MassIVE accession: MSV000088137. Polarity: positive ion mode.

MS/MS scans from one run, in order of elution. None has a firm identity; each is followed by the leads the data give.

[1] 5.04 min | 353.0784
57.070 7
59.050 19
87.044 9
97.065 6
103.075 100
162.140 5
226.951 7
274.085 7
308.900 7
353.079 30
[M+K]+ of C18H18O5, probably Diethylene glycol dibenzoate, O=C(OCCOCCOC(=O)c1ccccc1)c1ccccc1. Another ion of the same compound would help confirm this.

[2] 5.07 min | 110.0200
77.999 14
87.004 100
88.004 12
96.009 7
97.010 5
Likely magnesium adduct ion: MgC2H4N3O+. This scan alone may not settle the call.

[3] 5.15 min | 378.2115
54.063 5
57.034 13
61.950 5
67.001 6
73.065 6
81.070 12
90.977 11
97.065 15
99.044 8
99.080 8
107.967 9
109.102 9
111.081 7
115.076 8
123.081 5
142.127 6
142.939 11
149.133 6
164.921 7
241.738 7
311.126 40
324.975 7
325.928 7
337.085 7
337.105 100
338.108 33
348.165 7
Tentative composition C17H32NO8+. This scan alone may not settle the call. Some main peaks are unassigned, so the spectrum may be mixed.

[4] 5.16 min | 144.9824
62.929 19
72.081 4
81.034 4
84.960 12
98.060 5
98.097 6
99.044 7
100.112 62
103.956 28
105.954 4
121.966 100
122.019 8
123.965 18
Reads as inorganic or metal-containing ion. This scan alone may not settle the call.

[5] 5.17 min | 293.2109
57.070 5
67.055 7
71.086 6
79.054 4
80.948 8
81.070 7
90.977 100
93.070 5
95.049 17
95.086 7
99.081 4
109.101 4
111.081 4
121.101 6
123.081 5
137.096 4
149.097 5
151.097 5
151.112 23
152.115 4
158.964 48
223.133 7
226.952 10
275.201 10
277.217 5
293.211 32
Precursor loses H2O to 275.201. The ion is C18H29O3+. This scan alone may not settle the call. Some main peaks are unassigned, so the spectrum may be mixed.

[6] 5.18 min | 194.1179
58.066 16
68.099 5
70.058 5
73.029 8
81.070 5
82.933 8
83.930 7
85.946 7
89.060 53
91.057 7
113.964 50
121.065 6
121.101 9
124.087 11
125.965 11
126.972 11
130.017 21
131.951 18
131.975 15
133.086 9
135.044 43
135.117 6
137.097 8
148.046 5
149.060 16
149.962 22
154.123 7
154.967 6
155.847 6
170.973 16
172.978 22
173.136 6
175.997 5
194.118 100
Precursor loses C2H7N to 149.060, C3H9N to 135.044. The ion is C11H16NO2+. This scan alone may not settle the call.

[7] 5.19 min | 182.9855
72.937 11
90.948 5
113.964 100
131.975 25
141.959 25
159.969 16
Reads as inorganic or metal-containing ion.

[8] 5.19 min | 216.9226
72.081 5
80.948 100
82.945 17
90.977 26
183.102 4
Likely salt cluster ion: C2O2ClF3Na3+.

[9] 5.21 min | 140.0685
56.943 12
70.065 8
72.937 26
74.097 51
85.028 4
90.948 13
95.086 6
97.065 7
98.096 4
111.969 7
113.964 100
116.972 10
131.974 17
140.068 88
Fragments with one fitting formula: 70.065 C4H8N+. No formula scored well. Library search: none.

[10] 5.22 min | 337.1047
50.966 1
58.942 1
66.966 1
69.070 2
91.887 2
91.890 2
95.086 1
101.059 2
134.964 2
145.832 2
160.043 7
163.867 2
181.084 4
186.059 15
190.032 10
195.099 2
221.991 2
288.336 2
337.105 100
Tentative composition C18H18NaO5+. This scan alone may not settle the call.

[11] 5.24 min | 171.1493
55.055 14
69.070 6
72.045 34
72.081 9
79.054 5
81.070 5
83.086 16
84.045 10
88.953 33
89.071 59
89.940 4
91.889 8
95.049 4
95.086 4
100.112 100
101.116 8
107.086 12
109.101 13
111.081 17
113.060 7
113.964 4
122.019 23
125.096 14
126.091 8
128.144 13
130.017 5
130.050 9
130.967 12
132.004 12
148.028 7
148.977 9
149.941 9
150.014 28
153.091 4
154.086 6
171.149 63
Precursor loses HNCO to 128.144. Peaks explained: 100.112 C6H14N+, 89.071 C3H9N2O+, 72.045 C3H6NO+. Likely formula C9H18N2O ([M+H]+, ion C9H19N2O+).

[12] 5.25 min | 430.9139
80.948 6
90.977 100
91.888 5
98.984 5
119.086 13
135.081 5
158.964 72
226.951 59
Likely salt cluster ion: C6H6O12Na7+.

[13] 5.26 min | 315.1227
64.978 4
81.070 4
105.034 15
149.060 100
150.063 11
Fragments: 149.060 C9H9O2+, 105.034 C7H5O+, 81.070 C6H9+. [M+H]+ of C18H18O5, probably Diethylene glycol dibenzoate, O=C(OCCOCCOC(=O)c1ccccc1)c1ccccc1.
Candidates for C18H18O5 [M+H]+, with the chance of each: Diethylene glycol dibenzoate, O=C(OCCOCCOC(=O)c1ccccc1)c1ccccc1 0.82; other 0.18

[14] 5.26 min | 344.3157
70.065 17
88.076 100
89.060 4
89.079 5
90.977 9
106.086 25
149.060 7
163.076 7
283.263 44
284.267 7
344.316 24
Assigned ions: 283.263 C18H35O2+, 106.086 C4H12NO2+, 88.076 C4H10NO+, 70.065 C4H8N+. [M+H]+ of C20H41NO3; a weak lead is N,N-bis(2-hydroxyethyl)hexadecanamide, CCCCCCCCCCCCCCCC(=O)N(CCO)CCO or something close to it.
Candidates for C20H41NO3 [M+H]+, with the chance of each: N,N-bis(2-hydroxyethyl)hexadecanamide, CCCCCCCCCCCCCCCC(=O)N(CCO)CCO 0.63; 2-(2-hydroxyethylamino)ethyl hexadecanoate, CCCCCCCCCCCCCCCC(=O)OCCNCCO (in silico) 0.04; other 0.33

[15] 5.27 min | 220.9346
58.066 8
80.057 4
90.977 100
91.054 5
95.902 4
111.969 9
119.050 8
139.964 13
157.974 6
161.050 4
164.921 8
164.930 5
Reads as inorganic or metal-containing ion.

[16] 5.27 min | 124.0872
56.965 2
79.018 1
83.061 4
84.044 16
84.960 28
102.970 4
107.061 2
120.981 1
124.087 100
Tentative composition C6H10N3+. This spectrum alone may not be enough to confirm it.
